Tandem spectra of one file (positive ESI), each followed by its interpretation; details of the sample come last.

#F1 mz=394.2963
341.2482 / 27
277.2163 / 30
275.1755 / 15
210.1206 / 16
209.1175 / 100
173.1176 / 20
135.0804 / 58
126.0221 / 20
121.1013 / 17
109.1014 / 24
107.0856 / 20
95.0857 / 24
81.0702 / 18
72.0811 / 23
Composition C23H40NO4+; not identified further. Class: Steroids and steroid derivatives. A better scan would help confirm this. Estimated probability 0.94. Eluted at 203 s.
Assigned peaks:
- m/z 81.0702 C6H9+
- m/z 95.0857 C7H11+
- m/z 107.0856 C8H11+
- m/z 109.1014 C8H13+
- m/z 121.1013 C9H13+
- m/z 135.0804 C9H11O+
- m/z 173.1176 C9H17O3+
- m/z 209.1175 C12H17O3+
- m/z 277.2163 C18H29O2+
- m/z 341.2482 C23H33O2+

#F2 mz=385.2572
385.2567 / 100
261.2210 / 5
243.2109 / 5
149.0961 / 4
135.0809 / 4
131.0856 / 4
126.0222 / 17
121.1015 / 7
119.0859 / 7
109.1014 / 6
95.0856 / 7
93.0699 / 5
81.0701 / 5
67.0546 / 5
Ion C19H38NaO6+, likely [M+Na]+ of C19H38O6; structure open. Class: Fatty Acyls. This ion alone may not settle the call. Estimated probability 0.85. Eluted at 205 s.
Assigned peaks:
- m/z 67.0546 C5H7+
- m/z 81.0701 C6H9+
- m/z 93.0699 C7H9+
- m/z 95.0856 C7H11+
- m/z 109.1014 C8H13+
- m/z 119.0859 C9H11+
- m/z 121.1015 C9H13+
- m/z 131.0856 C10H11+
- m/z 135.0809 C9H11O+
- m/z 149.0961 C10H13O+
- m/z 243.2109 C18H27+
- m/z 261.2210 C18H29O+
- m/z 385.2567 C19H38NaO6+ precursor

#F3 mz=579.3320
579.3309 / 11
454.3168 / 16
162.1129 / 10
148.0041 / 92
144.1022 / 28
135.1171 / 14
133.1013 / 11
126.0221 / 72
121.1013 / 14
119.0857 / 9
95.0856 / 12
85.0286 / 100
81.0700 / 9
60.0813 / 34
Fragments with one fitting formula: 162.1129 C7H16NO3+, 144.1022 C7H14NO2+, 135.1171 C10H15+, 133.1013 C10H13+, 121.1013 C9H13+, 119.0857 C9H11+, 95.0856 C7H11+, 85.0286 C4H5O2+, 81.0700 C6H9+, 60.0813 C3H10N+. Often a marker: 85.0286 (the acylcarnitine marker); isomers are possible. Eluted at 209 s.

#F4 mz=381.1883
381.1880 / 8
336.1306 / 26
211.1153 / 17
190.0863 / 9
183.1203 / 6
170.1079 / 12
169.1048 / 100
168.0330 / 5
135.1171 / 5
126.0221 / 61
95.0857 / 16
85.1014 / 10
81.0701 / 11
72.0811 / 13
Precursor loses C2H7N to 336.1306. Tentative formulas, best first: C16H33N2O4S2+ (score 0.61, explains 92%). Top candidate: [M+H]+ of C16H32N2O4S2. Assuming C16H33N2O4S2+: main product ions: 336.1306 C14H26NO4S2+, 211.1153 C12H19OS+, 190.0863 C11H12NO2+, 183.1203 C11H19S+, 169.1048 C10H17S+, 168.0330 C4H10NO4S+, 135.1171 C10H15+, 126.0221 C2H8NO3S+, 95.0857 C7H11+, 85.1014 C6H13+, 81.0701 C6H9+, 72.0811 C4H10N+. Eluted at 213 s.

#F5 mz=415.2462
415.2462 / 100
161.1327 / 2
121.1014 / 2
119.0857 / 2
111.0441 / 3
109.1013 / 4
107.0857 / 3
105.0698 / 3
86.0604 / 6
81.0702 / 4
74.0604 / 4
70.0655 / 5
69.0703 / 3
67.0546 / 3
Fragments with one fitting formula: 161.1327 C12H17+, 121.1014 C9H13+, 119.0857 C9H11+, 111.0441 C6H7O2+, 109.1013 C8H13+, 107.0857 C8H11+, 105.0698 C8H9+, 86.0604 C4H8NO+, 81.0702 C6H9+, 74.0604 C3H8NO+, 70.0655 C4H8N+, 69.0703 C5H9+, 67.0546 C5H7+. Often a marker: 70.0655 (proline immonium); isomers are possible. Eluted at 217 s.

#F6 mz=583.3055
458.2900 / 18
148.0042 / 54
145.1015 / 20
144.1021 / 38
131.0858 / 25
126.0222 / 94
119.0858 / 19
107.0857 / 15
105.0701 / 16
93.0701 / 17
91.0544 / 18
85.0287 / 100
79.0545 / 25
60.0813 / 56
Fragments with one fitting formula: 145.1015 C11H13+, 144.1021 C7H14NO2+, 131.0858 C10H11+, 119.0858 C9H11+, 107.0857 C8H11+, 105.0701 C8H9+, 93.0701 C7H9+, 91.0544 C7H7+, 85.0287 C4H5O2+, 79.0545 C6H7+, 60.0813 C3H10N+. Often a marker: 91.0544 (benzyl or tropylium), 85.0287 (the acylcarnitine marker); isomers are possible. Eluted at 222 s.

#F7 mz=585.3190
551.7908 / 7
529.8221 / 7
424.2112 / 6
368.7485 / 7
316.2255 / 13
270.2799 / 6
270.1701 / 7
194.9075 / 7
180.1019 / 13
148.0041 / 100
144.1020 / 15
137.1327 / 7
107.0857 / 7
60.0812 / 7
Ion C27H50N2NaO8S+, likely [M+Na]+ of C27H50N2O8S; structure open. This ion alone may not settle the call. Estimated probability 0.88. Eluted at 230 s.
Assigned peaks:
- m/z 60.0812 C3H10N+
- m/z 107.0857 C8H11+
- m/z 137.1327 C10H17+
- m/z 144.1020 C7H14NO2+
- m/z 180.1019 C10H14NO2+
- m/z 270.1701 C14H24NO4+
- m/z 270.2799 C17H36NO+
- m/z 316.2255 C18H31NNaO2+

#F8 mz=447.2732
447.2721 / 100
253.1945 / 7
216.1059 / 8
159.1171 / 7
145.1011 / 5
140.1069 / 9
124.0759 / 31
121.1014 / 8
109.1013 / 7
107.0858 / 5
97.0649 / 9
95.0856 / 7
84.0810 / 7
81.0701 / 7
Fragments with one fitting formula: 159.1171 C12H15+, 145.1011 C11H13+, 140.1069 C8H14NO+, 124.0759 C7H10NO+, 121.1014 C9H13+, 109.1013 C8H13+, 107.0858 C8H11+, 97.0649 C6H9O+, 95.0856 C7H11+, 84.0810 C5H10N+, 81.0701 C6H9+. Often a marker: 84.0810 (lysine or pipecolate immonium); isomers are possible. Eluted at 234 s.

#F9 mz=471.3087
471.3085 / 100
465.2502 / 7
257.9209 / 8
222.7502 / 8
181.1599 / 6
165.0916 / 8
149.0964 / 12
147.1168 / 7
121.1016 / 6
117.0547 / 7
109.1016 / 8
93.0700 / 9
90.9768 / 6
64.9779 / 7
Composition C27H44NaO5+; not identified further. This ion alone may not settle the call. Eluted at 241 s.

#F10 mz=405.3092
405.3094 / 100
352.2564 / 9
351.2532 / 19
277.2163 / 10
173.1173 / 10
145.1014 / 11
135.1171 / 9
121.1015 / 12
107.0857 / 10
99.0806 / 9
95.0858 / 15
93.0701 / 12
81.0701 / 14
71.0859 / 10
Ion C22H42N2NaO3+, likely [M+Na]+ of C22H42N2O3; structure open. This ion alone may not settle the call. Estimated probability 0.89. Eluted at 248 s.
Assigned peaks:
- m/z 71.0859 C5H11+
- m/z 81.0701 C6H9+
- m/z 93.0701 C7H9+
- m/z 95.0858 C7H11+
- m/z 99.0806 C6H11O+
- m/z 107.0857 C8H11+
- m/z 121.1015 C9H13+
- m/z 135.1171 C10H15+
- m/z 145.1014 C11H13+
- m/z 173.1173 C9H17O3+
- m/z 277.2163 C18H29O2+
- m/z 405.3094 C22H42N2NaO3+ precursor

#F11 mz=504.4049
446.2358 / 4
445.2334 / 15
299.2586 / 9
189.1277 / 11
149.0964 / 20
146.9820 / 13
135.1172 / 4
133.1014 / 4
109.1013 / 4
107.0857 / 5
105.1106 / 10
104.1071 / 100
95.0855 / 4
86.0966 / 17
Tentative formulas, best first: C31H54NO4+ (score 0.65, explains 79%). Assuming C31H54NO4+: fragments: 299.2586 C18H35O3+, 189.1277 C13H17O+, 149.0964 C10H13O+, 107.0857 C8H11+, 104.1071 C5H14NO+, 95.0855 C7H11+, 86.0966 C5H12N+. Eluted at 289 s.

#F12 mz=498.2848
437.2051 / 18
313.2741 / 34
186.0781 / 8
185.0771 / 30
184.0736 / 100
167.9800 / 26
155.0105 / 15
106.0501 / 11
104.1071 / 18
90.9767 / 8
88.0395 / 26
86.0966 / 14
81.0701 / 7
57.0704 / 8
A weak lead: LPS 16:0, C22H44NO9P, [M+H]+. Estimated probability 0.54. Eluted at 301 s.
Assigned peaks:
- m/z 57.0704 C4H9+
- m/z 81.0701 C6H9+
- m/z 86.0966 C5H12N+
- m/z 88.0395 C3H6NO2+
- m/z 104.1071 C5H14NO+
- m/z 106.0501 C3H8NO3+
- m/z 155.0105 C3H8O5P+
- m/z 184.0736 C5H15NO4P+
- m/z 313.2741 C19H37O3+

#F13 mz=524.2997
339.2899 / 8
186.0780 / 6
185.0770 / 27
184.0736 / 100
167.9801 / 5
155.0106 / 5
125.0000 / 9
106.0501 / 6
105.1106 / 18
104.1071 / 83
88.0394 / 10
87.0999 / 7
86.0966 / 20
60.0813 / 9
Probably LPS 18:1, C24H46NO9P, as [M+H]+. Estimated probability 0.87. Eluted at 311 s.
Assigned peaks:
- m/z 60.0813 C3H10N+
- m/z 86.0966 C5H12N+
- m/z 88.0394 C3H6NO2+
- m/z 104.1071 C5H14NO+
- m/z 106.0501 C3H8NO3+
- m/z 125.0000 C2H6O4P+
- m/z 155.0106 C3H8O5P+
- m/z 184.0736 C5H15NO4P+
- m/z 339.2899 C21H39O3+

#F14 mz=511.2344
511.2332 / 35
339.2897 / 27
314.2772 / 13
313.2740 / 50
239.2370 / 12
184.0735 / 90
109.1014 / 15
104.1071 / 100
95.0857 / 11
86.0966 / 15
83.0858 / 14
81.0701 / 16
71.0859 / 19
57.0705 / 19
Fragments with one fitting formula: 109.1014 C8H13+, 104.1071 C5H14NO+, 95.0857 C7H11+, 86.0966 C5H12N+, 83.0858 C6H11+, 81.0701 C6H9+, 71.0859 C5H11+, 57.0705 C4H9+. Often a marker: 104.1071 (choline); isomers are possible. Eluted at 323 s.

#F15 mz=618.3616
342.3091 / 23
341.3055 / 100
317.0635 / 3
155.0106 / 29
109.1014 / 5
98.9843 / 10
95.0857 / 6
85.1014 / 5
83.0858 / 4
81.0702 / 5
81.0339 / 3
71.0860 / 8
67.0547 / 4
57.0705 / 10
Probably LPI 18:0, C27H53O12P, as [M+NH4]+. Estimated probability 0.78. Eluted at 333 s.
Assigned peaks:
- m/z 57.0705 C4H9+
- m/z 71.0860 C5H11+
- m/z 81.0702 C6H9+
- m/z 85.1014 C6H13+
- m/z 95.0857 C7H11+
- m/z 98.9843 H4O4P+
- m/z 109.1014 C8H13+
- m/z 155.0106 C3H8O5P+
- m/z 341.3055 C21H41O3+

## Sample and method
Species: Mus musculus
Acquired on: Q Exactive
Material: feces
Method: C18 positive mode DDA Q Exactive
Dataset: Maternal Infant Mouse Antibiotics
MassIVE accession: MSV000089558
